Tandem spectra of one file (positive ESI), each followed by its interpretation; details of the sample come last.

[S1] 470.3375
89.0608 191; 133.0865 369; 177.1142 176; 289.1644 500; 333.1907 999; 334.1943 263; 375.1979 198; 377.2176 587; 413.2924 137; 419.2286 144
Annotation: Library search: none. Formula: undetermined. By mass alone: 133.0865 C6H13O3+. Commonly read as 133.0865 (polyethylene glycol unit), though other structures fit. Retention 542 s.

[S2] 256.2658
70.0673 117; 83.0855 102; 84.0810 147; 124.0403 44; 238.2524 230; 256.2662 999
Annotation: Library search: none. Formula: undetermined. Retention 552 s.

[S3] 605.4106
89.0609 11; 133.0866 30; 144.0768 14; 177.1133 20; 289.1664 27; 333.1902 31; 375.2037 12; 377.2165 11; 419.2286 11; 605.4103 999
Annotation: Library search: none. Formula: undetermined. By mass alone: 133.0866 C6H13O3+. Commonly read as 133.0866 (polyethylene glycol unit), though other structures fit. Retention 553 s.

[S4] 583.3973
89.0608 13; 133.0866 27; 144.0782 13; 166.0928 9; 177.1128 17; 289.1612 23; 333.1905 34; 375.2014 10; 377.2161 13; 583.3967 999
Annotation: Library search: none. Formula: undetermined. By mass alone: 133.0866 C6H13O3+, 89.0608 C4H9O2+. Commonly read as 133.0866 (polyethylene glycol unit), 89.0608 (polyethylene glycol unit), though other structures fit. Retention 554 s.

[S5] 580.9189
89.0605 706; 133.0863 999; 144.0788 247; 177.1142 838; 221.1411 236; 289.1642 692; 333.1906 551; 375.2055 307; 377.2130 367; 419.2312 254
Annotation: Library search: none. Formula: undetermined. By mass alone: 133.0863 C6H13O3+, 89.0605 C4H9O2+. Commonly read as 133.0863 (polyethylene glycol unit), 89.0605 (polyethylene glycol unit), though other structures fit. Retention 556 s.

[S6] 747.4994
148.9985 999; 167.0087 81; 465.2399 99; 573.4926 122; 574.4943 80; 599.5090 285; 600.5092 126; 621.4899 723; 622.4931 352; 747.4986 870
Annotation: Composition C41H73NaO8P+; not identified further. Retention 556 s.

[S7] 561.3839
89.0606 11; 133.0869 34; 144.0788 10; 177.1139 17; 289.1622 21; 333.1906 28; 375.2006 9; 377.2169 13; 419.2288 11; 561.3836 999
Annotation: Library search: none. Formula: undetermined. By mass alone: 133.0869 C6H13O3+, 89.0606 C4H9O2+. Commonly read as 133.0869 (polyethylene glycol unit), 89.0606 (polyethylene glycol unit), though other structures fit. Retention 557 s.

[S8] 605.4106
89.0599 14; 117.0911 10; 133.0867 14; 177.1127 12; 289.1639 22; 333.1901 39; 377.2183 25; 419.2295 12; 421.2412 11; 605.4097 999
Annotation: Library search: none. Formula: undetermined. By mass alone: 133.0867 C6H13O3+, 89.0599 C4H9O2+. Commonly read as 133.0867 (polyethylene glycol unit), 89.0599 (polyethylene glycol unit), though other structures fit. Retention 559 s.

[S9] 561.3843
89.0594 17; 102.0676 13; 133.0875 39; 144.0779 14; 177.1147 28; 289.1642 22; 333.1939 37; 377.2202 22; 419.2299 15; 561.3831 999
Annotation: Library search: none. Formula: undetermined. By mass alone: 89.0594 C4H9O2+. Commonly read as 89.0594 (polyethylene glycol unit), though other structures fit. Retention 559 s.

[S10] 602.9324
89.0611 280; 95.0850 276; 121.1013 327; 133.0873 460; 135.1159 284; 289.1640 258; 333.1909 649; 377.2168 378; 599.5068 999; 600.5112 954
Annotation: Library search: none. Formula: undetermined. By mass alone: 121.1013 C9H13+, 95.0850 C7H11+. Retention 561 s.

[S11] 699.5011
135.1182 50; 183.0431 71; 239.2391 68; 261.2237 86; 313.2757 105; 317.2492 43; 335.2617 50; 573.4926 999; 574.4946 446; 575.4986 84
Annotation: Composition C39H72O8P+; not identified further. Retention 562 s.

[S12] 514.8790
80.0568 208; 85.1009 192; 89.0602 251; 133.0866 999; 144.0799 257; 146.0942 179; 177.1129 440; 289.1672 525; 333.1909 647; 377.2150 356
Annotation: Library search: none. Formula: undetermined. By mass alone: 133.0866 C6H13O3+, 89.0602 C4H9O2+, 85.1009 C6H13+. Commonly read as 133.0866 (polyethylene glycol unit), 89.0602 (polyethylene glycol unit), though other structures fit. Retention 563 s.

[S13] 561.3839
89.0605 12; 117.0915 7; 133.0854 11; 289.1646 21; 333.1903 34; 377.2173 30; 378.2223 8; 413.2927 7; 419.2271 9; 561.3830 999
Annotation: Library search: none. Formula: undetermined. By mass alone: 117.0915 C6H13O2+, 89.0605 C4H9O2+. Commonly read as 89.0605 (polyethylene glycol unit), though other structures fit. Retention 563 s.

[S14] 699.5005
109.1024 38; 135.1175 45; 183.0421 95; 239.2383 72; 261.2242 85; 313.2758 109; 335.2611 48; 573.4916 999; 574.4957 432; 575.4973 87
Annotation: Composition C39H72O8P+; not identified further. Retention 564 s.

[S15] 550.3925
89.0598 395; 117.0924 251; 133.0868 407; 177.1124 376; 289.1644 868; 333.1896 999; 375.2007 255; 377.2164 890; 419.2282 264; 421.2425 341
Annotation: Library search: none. Formula: undetermined. By mass alone: 133.0868 C6H13O3+, 89.0598 C4H9O2+. Commonly read as 133.0868 (polyethylene glycol unit), 89.0598 (polyethylene glycol unit), though other structures fit. Retention 564 s.

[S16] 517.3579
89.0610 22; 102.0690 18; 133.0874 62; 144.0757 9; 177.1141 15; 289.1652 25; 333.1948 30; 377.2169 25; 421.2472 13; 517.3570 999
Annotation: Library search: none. Formula: undetermined. By mass alone: 144.0757 C5H10N3O2+. Retention 565 s.

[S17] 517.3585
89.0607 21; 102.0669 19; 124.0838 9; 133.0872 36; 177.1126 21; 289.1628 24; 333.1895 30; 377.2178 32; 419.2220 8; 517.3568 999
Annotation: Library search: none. Formula: undetermined. By mass alone: 89.0607 C4H9O2+. Commonly read as 89.0607 (polyethylene glycol unit), though other structures fit. Retention 567 s.

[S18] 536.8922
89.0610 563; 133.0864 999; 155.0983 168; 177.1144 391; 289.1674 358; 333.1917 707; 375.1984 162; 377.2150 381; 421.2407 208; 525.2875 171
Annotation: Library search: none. Formula: undetermined. By mass alone: 133.0864 C6H13O3+. Commonly read as 133.0864 (polyethylene glycol unit), though other structures fit. Retention 569 s.

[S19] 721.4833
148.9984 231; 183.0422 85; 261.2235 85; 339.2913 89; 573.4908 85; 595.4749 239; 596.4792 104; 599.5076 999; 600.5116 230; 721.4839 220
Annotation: Tentative composition C39H71NaO8P+. Retention 569 s.

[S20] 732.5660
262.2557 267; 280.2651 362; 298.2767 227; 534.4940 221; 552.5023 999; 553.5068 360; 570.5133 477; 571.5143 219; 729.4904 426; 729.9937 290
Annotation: Tentative composition C40H78NO10+. This scan alone may not settle the call. Retention 580 s.

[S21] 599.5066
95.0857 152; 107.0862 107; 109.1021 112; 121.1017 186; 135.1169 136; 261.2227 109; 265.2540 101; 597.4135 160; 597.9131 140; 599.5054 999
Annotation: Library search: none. Formula: undetermined. By mass alone: 135.1169 C10H15+, 121.1017 C9H13+, 109.1021 C8H13+, 107.0862 C8H11+, 95.0857 C7H11+. Retention 581 s.

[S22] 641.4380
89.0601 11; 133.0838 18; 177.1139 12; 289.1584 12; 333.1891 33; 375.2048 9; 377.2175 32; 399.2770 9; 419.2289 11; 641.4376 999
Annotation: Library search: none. Formula: undetermined. By mass alone: 89.0601 C4H9O2+. Commonly read as 89.0601 (polyethylene glycol unit), though other structures fit. Retention 585 s.

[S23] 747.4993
148.9980 962 C2H7NaO4P+; 465.2394 103; 573.4913 85 C37H65O4+; 575.5066 253 C37H67O4+; 576.5103 86; 599.5073 279; 600.5105 143; 621.4888 709; 622.4915 283; 747.4991 999 precursor
Annotation: Tentatively CCCCCC=CCC=CCCCCCCCC(=O)OCC(COP(=O)(O)OCC)OC(=O)CCCCCCCC=CCC=CCCCCC or a related isomer (C41H73O8P, [M+Na]+). Likely class: Glycerophospholipids. Retention 586 s.
Structure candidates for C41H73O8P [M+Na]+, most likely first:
- 0.50 CCCCCC=CCC=CCCCCCCCC(=O)OCC(COP(=O)(O)OCC)OC(=O)CCCCCCCC=CCC=CCCCCC
- 0.07 CCCC=CCC=CCCCCCCCC(=O)OCC(COP(=O)(O)OCC)OC(=O)CCCCCCCCCC=CCC=CCCCCC
- 0.03 CCCCC=CCC=CCCCCCCCC(=O)OCC(COP(=O)(O)OCC)OC(=O)CCCCCCCC=CCC=CCCCCCC
- 0.40 other

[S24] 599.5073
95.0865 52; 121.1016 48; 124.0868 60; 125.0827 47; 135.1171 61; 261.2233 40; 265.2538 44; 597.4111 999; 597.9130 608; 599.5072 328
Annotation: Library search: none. Formula: undetermined. By mass alone: 135.1171 C10H15+, 95.0865 C7H11+. Retention 588 s.

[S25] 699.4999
109.1013 34; 135.1170 37; 183.0425 81 C5H12O5P+; 239.2385 65; 261.2227 73 C18H29O+; 313.2763 106; 335.2604 60; 573.4908 999 C37H65O4+; 574.4935 441; 575.4985 73
Annotation: Tentatively CCC=CCC=CCC=CCCCCCCCC(=O)OC(COC(=O)CCCCCCCCCCCCCCC)COP(=O)(O)OCC or a related isomer (C39H71O8P, [M+H]+). Likely class: Glycerophospholipids. Retention 593 s.
Structure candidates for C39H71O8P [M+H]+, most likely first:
- 0.68 CCC=CCC=CCC=CCCCCCCCC(=O)OC(COC(=O)CCCCCCCCCCCCCCC)COP(=O)(O)OCC
- 0.04 CCC=CCC=CCC=CCCCCCCCC(=O)OCC(COP(=O)(O)OCC)OC(=O)CCCCCCCCCCCCCCC (in silico)
- 0.28 other

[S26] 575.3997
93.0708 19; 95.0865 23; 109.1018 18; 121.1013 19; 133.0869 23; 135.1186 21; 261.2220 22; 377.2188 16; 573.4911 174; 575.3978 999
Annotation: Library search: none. Formula: undetermined. By mass alone: 133.0869 C6H13O3+, 121.1013 C9H13+, 109.1018 C8H13+, 95.0865 C7H11+, 93.0708 C7H9+. Retention 593 s.

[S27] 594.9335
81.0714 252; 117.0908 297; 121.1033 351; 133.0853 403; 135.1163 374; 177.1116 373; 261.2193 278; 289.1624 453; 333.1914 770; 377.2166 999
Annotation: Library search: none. Formula: undetermined. By mass alone: 135.1163 C10H15+. Retention 596 s.

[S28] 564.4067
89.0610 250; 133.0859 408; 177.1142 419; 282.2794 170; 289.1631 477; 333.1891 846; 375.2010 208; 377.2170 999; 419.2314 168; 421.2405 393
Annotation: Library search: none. Formula: undetermined. Retention 597 s.

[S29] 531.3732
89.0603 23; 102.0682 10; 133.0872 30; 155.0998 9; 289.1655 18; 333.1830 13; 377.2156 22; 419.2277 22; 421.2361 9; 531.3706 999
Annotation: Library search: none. Formula: undetermined. By mass alone: 89.0603 C4H9O2+. Commonly read as 89.0603 (polyethylene glycol unit), though other structures fit. Retention 598 s.

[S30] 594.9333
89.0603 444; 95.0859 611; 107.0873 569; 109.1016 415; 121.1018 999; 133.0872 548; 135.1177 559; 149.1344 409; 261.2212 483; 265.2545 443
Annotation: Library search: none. Formula: undetermined. By mass alone: 135.1177 C10H15+, 121.1018 C9H13+, 109.1016 C8H13+, 95.0859 C7H11+, 89.0603 C4H9O2+. Commonly read as 89.0603 (polyethylene glycol unit), though other structures fit. Retention 599 s.

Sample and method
Source given for the study: food metagenome
Acquired on: maXis
Preparation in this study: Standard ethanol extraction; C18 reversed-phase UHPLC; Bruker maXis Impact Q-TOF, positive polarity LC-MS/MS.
Sample: treatment: cooked; method: C18 RP-UHPLC, positive mode, maXis Impact; extract: ethanol
Project: GFOP - Food - Plate12 fruit vegetable
Keywords: Global FoodOmics, food, fruit, vegetable, GFOP, metabolome
